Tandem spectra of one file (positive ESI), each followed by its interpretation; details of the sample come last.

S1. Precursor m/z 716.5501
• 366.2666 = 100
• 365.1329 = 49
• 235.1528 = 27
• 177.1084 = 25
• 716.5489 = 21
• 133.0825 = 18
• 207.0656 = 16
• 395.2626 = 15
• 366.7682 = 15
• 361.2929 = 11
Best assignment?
Best ion formula, uncertain: C36H78NO12+. A better scan would help confirm this. Retention time: 7.9 min.

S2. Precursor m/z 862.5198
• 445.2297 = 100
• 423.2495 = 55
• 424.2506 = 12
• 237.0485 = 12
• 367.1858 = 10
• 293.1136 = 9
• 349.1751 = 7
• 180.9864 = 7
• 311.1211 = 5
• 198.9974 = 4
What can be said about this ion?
Best ion formula, uncertain: C40H82NO14P2+. This ion alone may not settle the call. Confidence 0.70. Retention time: 7.8 min.
Peak assignments: 367.1858 = C16H32O7P+; 349.1751 = C16H30O6P+; 293.1136 = C12H22O6P+

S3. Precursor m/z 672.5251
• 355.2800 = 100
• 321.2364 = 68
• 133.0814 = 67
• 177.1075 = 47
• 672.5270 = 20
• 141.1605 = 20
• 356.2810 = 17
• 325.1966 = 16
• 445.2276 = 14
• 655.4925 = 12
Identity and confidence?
Best ion formula, uncertain: C34H74NO11+. A better scan would help confirm this. Much of the strong signal is not assigned to this ion. Retention time: 7.8 min.

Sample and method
Source: Homo sapiens
Instrument: maXis
Study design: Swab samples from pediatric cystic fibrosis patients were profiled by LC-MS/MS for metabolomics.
Clinical group: pediatric cystic fibrosis
Method: maXis LC-MS/MS
Study: Pediatric CF samples
Repository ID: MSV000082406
